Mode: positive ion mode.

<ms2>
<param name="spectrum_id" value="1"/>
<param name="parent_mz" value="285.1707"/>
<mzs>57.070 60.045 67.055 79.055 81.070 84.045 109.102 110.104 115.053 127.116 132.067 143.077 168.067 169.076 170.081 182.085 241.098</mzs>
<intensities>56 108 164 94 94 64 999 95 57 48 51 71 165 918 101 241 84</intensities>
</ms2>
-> Candidate ion formulas, none certain: C16H21N4O+ (65% of fragment height). The first would be C16H20N4O as [M+H]+. If C16H21N4O+: fragments: 169.076 C11H9N2+, 109.102 C8H13+, 84.045 C4H6NO+, 81.070 C6H9+, 79.055 C6H7+, 67.055 C5H7+, 60.045 C2H6NO+, 57.070 C4H9+. Retention time: 7.7 min.

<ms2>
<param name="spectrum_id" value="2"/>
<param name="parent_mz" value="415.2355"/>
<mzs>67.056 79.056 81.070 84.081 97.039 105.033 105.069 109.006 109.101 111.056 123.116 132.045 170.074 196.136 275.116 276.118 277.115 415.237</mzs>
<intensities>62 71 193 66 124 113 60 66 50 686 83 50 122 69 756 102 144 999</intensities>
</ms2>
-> Low-mass fragments fit 111.056 C5H7N2O+, 109.101 C8H13+, 105.069 C8H9+, 84.081 C5H10N+, 81.070 C6H9+. Retention time: 8.2 min.

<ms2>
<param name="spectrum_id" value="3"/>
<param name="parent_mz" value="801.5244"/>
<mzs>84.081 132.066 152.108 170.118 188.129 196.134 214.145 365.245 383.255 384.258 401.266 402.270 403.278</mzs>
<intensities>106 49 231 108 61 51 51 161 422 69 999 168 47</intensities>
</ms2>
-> Tentative composition C40H73N4O12+. Another ion of the same compound would help confirm this. Retention time: 7.5 min.
Peak formulas, by exact mass: 84.081 C5H10N+; 132.066 C5H10NO3+; 152.108 C9H14NO+; 170.118 C9H16NO2+; 188.129 C9H18NO3+; 196.134 C11H18NO2+; 214.145 C11H20NO3+; 365.245 C20H33N2O4+; 383.255 C20H35N2O5+; 401.266 C20H37N2O6+; 403.278 C27H35N2O+

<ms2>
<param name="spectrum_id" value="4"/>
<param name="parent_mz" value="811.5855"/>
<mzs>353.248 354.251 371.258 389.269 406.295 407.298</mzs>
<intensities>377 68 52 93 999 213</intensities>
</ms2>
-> Tentative composition C48H79N2O8+. Retention time: 7.4 min.
Peak formulas, by exact mass: 353.248 C24H33O2+; 371.258 C24H35O3+; 389.269 C24H37O4+; 406.295 C24H40NO4+

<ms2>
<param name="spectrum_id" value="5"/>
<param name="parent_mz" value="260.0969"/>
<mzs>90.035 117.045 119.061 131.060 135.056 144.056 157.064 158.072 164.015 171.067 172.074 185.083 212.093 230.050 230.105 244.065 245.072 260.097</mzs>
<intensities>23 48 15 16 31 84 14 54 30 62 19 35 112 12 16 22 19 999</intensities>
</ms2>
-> Likely formula C12H13N5S ([M+H]+, ion C12H14N5S+). Retention time: 7.8 min.
Peak formulas, by exact mass: 90.035 C6H4N+; 117.045 C7H5N2+; 119.061 C7H7N2+; 131.060 C8H7N2+; 144.056 C8H6N3+; 157.064 C9H7N3+•; 158.072 C9H8N3+; 164.015 C6H4N4S+•; 171.067 C9H7N4+; 185.083 C10H9N4+; 212.093 C11H10N5+; 230.050 C10H8N5S+; 244.065 C11H10N5S+; 260.097 C12H14N5S+ precursor

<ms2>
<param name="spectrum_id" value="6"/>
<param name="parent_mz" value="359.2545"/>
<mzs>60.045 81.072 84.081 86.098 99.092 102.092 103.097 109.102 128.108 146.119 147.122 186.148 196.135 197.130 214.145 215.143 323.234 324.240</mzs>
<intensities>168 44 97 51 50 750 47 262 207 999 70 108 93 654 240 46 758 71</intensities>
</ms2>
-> Likely formula C18H34N2O5 ([M+H]+, ion C18H35N2O5+). Retention time: 7.6 min.
Peak formulas, by exact mass: 60.045 C2H6NO+; 84.081 C5H10N+; 86.098 C5H12N+; 99.092 C5H11N2+; 102.092 C5H12NO+; 109.102 C8H13+; 128.108 C7H14NO+; 146.119 C7H16NO2+; 197.130 C10H17N2O2+; 214.145 C11H20NO3+; 215.143 C15H19O+; 323.234 C18H31N2O3+

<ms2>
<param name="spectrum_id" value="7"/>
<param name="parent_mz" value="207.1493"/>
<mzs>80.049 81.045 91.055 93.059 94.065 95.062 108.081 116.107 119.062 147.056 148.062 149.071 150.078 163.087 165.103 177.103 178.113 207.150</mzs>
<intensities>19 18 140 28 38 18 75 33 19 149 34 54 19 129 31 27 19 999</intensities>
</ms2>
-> Likely formula C12H18N2O ([M+H]+, ion C12H19N2O+). Retention time: 7.5 min.
Peak formulas, by exact mass: 80.049 C5H6N+; 81.045 C4H5N2+; 91.055 C7H7+; 94.065 C6H8N+; 108.081 C7H10N+; 116.107 C6H14NO+; 119.062 C7H7N2+; 149.071 C8H9N2O+; 163.087 C9H11N2O+; 165.103 C9H13N2O+; 177.103 C10H13N2O+; 207.150 C12H19N2O+ precursor

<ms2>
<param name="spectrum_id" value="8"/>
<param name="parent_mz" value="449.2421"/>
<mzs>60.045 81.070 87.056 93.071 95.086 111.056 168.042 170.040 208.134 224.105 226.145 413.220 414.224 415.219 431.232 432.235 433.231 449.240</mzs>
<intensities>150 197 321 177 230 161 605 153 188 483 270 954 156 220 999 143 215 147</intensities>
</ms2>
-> Precursor loses H2O to 431.232. Low-mass fragments fit 111.056 C5H7N2O+, 95.086 C7H11+, 93.071 C7H9+, 87.056 C3H7N2O+, 81.070 C6H9+, 60.045 C2H6NO+. Candidate ion formulas, none certain: C25H34N2NaO4+ (76% of fragment height). Retention time: 7.8 min.

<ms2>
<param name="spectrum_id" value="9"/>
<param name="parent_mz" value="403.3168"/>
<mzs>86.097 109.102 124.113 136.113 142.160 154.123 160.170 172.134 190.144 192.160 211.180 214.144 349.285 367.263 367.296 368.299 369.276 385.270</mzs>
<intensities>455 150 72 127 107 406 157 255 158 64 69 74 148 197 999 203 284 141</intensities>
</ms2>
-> Precursor loses 2 H2O to 367.296, 3 H2O to 349.285. Low-mass fragments fit 160.170 C9H22NO+, 142.160 C9H20N+, 136.113 C9H14N+, 124.113 C8H14N+, 109.102 C8H13+, 86.097 C5H12N+. Possible markers: 86.097 (leucine or isoleucine immonium). Candidate ion formulas, none certain: C21H43N2O5+ (79% of fragment height). Retention time: 7.7 min.

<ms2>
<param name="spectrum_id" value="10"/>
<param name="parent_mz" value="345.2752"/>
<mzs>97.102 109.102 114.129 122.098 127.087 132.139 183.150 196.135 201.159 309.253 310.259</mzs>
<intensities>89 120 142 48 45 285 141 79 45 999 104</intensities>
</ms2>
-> Tentative composition C18H37N2O4+. Retention time: 8.0 min.

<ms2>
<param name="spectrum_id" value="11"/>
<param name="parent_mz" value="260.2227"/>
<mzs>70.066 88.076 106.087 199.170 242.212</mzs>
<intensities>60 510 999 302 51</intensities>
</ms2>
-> [M+H]+ of C14H29NO3, probably N,N-bis(2-hydroxyethyl)decanamide, CCCCCCCCCC(=O)N(CCO)CCO. Retention time: 8.2 min.
Peak formulas, by exact mass: 70.066 C4H8N+; 88.076 C4H10NO+; 106.087 C4H12NO2+ (*N(CCO)CCO); 199.170 C12H23O2+; 242.212 C14H28NO2+
Chance of each structure for C14H29NO3 [M+H]+: 77% N,N-bis(2-hydroxyethyl)decanamide, CCCCCCCCCC(=O)N(CCO)CCO; 23% not listed

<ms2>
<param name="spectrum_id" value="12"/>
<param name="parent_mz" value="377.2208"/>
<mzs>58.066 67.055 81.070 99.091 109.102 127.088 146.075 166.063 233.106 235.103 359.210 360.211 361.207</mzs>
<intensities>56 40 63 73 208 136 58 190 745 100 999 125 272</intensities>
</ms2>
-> Precursor loses H2O to 359.210. Candidate ion formulas, none certain: C17H34N2O5P+ (69% of fragment height); C22H30N2NaO2+ (69% of fragment height). The first would be C17H33N2O5P as [M+H]+. If C17H34N2O5P+: fragments: 359.210 C17H32N2O4P+, 233.106 C9H18N2O3P+, 166.063 C5H13NO3P+, 127.088 C6H11N2O+, 109.102 C8H13+, 81.070 C6H9+, 67.055 C5H7+, 58.066 C3H8N+. Retention time: 7.7 min.

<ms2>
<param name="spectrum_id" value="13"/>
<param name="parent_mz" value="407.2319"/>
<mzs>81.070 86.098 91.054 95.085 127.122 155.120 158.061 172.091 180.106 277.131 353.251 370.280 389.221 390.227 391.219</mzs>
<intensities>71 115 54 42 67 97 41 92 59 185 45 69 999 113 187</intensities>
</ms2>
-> Low-mass fragments fit 91.054 C7H7+, 81.070 C6H9+. Retention time: 7.6 min.

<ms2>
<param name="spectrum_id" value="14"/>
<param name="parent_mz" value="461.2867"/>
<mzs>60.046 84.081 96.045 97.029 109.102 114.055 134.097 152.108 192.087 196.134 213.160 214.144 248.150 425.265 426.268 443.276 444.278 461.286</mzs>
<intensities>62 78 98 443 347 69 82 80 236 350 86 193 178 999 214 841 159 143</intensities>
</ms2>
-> Tentative composition C22H41N2O8+. Retention time: 7.6 min.
Peak formulas, by exact mass: 60.046 C2H6NO+; 84.081 C5H10N+; 96.045 C5H6NO+; 97.029 C5H5O2+; 109.102 C8H13+; 114.055 C5H8NO2+; 134.097 C9H12N+; 152.108 C9H14NO+; 192.087 C7H14NO5+; 196.134 C11H18NO2+; 213.160 C11H21N2O2+; 214.144 C11H20NO3+; 248.150 C11H22NO5+; 425.265 C22H37N2O6+; 443.276 C22H39N2O7+; 461.286 C22H41N2O8+ precursor

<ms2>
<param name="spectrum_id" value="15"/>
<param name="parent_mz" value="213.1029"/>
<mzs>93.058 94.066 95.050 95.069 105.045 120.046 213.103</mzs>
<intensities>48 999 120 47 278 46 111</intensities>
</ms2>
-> [M+H]+ of C13H12N2O, probably 1,3-Diphenylurea, O=C(Nc1ccccc1)Nc1ccccc1. Likely class: Benzene and substituted derivatives. Retention time: 7.8 min.
Peak formulas, by exact mass: 94.066 C6H8N+ (*Nc1ccccc1); 95.050 C6H7O+; 105.045 C6H5N2+; 120.046 C7H6NO+ (*C(=O)Nc1ccccc1); 213.103 C13H13N2O+ precursor
Chance of each structure for C13H12N2O [M+H]+: 89% 1,3-Diphenylurea, O=C(Nc1ccccc1)Nc1ccccc1; 3% N,2-diphenyloxaziridin-3-amine, c1ccc(NC2ON2c2ccccc2)cc1; 8% not listed

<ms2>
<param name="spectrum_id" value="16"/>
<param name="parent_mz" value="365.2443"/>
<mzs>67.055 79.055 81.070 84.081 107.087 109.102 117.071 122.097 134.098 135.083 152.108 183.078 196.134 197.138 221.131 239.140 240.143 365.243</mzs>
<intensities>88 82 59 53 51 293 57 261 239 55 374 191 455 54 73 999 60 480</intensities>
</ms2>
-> Likely formula C20H32N2O4 ([M+H]+, ion C20H33N2O4+). Retention time: 7.5 min.
Peak formulas, by exact mass: 67.055 C5H7+; 79.055 C6H7+; 81.070 C6H9+; 84.081 C5H10N+; 109.102 C8H13+; 117.071 C9H9+; 122.097 C8H12N+; 152.108 C9H14NO+; 183.078 C8H11N2O3+; 196.134 C11H18NO2+; 239.140 C12H19N2O3+; 365.243 C20H33N2O4+ precursor
Chance of each structure for C20H32N2O4 [M+H]+: 43% furomine, CC1(C)OC(C)(C)C(=CNCCNC=C2C(=O)C(C)(C)OC2(C)C)C1=O; 5% CC1(C(=O)NCCNC(=O)C2(C)CCC3(C)OC3C2)CCC2(C)OC2C1; 4% CC(NC(=O)C1CC2OC2(C)CC1C)NC(=O)C1CC2OC2(C)CC1C; 48% not listed

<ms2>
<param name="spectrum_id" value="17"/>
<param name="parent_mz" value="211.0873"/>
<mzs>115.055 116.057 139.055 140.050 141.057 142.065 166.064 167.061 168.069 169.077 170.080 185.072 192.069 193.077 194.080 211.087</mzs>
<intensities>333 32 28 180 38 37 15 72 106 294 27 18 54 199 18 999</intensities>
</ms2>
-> Tentatively 1-acetyl beta carboline, CC(=O)c1nccc2c1[nH]c1ccccc12 or a related isomer (C13H10N2O, [M+H]+). Retention time: 7.7 min.
Peak formulas, by exact mass: 115.055 C9H7+; 139.055 C11H7+; 140.050 C10H6N+; 142.065 C10H8N+; 167.061 C11H7N2+; 168.069 C11H8N2+•; 169.077 C11H9N2+; 185.072 C11H9N2O+; 192.069 C13H8N2+•; 193.077 C13H9N2+; 211.087 C13H11N2O+ precursor
Chance of each structure for C13H10N2O [M+H]+: 48% 1-acetyl beta carboline, CC(=O)c1nccc2c1[nH]c1ccccc12; 6% 1-(1H-perimidin-2-yl)ethanone, CC(=O)C1=Nc2cccc3cccc(c23)N1; 3% 1-(9H-pyrido[3,4-b]indol-4-yl)ethanone, CC(=O)c1cncc2[nH]c3ccccc3c12; 43% not listed

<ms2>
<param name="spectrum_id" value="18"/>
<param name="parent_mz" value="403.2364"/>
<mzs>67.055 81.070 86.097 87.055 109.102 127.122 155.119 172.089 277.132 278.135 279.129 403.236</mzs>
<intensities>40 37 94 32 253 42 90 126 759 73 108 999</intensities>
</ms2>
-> Low-mass fragments fit 155.119 C8H15N2O+, 109.102 C8H13+, 86.097 C5H12N+, 67.055 C5H7+. Retention time: 8.0 min.

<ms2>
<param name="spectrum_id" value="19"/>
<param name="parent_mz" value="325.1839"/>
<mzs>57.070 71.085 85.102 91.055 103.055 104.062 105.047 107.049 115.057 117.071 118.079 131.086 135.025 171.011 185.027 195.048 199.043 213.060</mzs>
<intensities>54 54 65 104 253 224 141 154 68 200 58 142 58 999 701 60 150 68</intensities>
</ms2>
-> Tentative composition C18H29O3S+. Retention time: 8.1 min.
Peak formulas, by exact mass: 57.070 C4H9+; 71.085 C5H11+; 85.102 C6H13+; 91.055 C7H7+; 103.055 C8H7+; 104.062 C8H8+•; 107.049 C7H7O+; 117.071 C9H9+; 131.086 C10H11+; 171.011 C7H7O3S+; 185.027 C8H9O3S+; 195.048 C10H11O2S+; 199.043 C9H11O3S+; 213.060 C10H13O3S+

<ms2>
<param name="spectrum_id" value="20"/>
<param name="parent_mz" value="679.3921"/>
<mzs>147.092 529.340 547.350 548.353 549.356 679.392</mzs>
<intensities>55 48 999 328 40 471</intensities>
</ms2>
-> Precursor loses C5H8O4 to 547.350. Low-mass fragments fit 147.092 C9H11N2+. Retention time: 7.5 min.

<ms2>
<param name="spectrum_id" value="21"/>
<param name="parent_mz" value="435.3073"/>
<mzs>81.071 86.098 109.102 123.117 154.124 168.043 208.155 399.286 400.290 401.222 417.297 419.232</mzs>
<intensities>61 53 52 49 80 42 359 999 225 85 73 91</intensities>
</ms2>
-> Likely formula C21H42N2O7 ([M+H]+, ion C21H43N2O7+). Retention time: 7.9 min.
Peak formulas, by exact mass: 81.071 C6H9+; 86.098 C5H12N+; 109.102 C8H13+; 123.117 C9H15+; 154.124 C9H16NO+; 208.155 C9H22NO4+; 399.286 C21H39N2O5+; 417.297 C21H41N2O6+

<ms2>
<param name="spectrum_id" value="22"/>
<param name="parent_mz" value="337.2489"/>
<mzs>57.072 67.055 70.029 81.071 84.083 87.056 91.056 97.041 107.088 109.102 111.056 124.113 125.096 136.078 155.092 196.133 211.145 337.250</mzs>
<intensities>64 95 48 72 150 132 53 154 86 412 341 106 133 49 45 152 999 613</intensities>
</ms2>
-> Tentative composition C19H33N2O3+. Retention time: 7.6 min.
Peak formulas, by exact mass: 67.055 C5H7+; 70.029 C3H4NO+; 81.071 C6H9+; 87.056 C3H7N2O+; 109.102 C8H13+; 111.056 C5H7N2O+; 124.113 C8H14N+; 211.145 C11H19N2O2+; 337.250 C19H33N2O3+ precursor

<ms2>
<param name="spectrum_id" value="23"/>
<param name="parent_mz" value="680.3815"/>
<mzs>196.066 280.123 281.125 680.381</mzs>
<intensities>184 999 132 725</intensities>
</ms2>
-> Candidate ion formulas, none certain: C32H59NO12P+ (100% of fragment height); C34H59NNaO9S+ (100% of fragment height). Retention time: 7.9 min.

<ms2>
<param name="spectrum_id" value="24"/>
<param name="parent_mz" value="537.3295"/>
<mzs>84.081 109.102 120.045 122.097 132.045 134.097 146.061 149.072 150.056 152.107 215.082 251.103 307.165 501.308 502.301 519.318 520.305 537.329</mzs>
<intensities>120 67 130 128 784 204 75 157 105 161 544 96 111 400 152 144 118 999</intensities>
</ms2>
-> Likely formula C27H44N4O7 ([M+H]+, ion C27H45N4O7+). Retention time: 7.8 min.
Peak formulas, by exact mass: 84.081 C5H10N+; 109.102 C8H13+; 120.045 C7H6NO+; 122.097 C8H12N+; 132.045 C8H6NO+; 134.097 C9H12N+; 146.061 C9H8NO+; 149.072 C8H9N2O+; 150.056 C8H8NO2+; 152.107 C9H14NO+; 215.082 C12H11N2O2+; 251.103 C12H15N2O4+; 307.165 C16H23N2O4+; 501.308 C27H41N4O5+; 519.318 C27H43N4O6+; 520.305 C27H42N3O7+; 537.329 C27H45N4O7+ precursor

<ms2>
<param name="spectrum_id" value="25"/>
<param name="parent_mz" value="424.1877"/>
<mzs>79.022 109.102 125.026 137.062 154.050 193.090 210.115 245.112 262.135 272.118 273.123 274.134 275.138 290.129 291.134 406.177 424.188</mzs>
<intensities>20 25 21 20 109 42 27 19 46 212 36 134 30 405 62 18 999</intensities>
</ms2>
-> Precursor loses C6H10O5 to 262.135. Low-mass fragments fit 109.102 C8H13+. Retention time: 8.1 min.

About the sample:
Species: Streptomyces sp. BRA-346
Acquired on: ESI-qQTOF Impact II
Medium: A1 medium
Treatment: ampicillin
Dose: 100 ug/ml
Title: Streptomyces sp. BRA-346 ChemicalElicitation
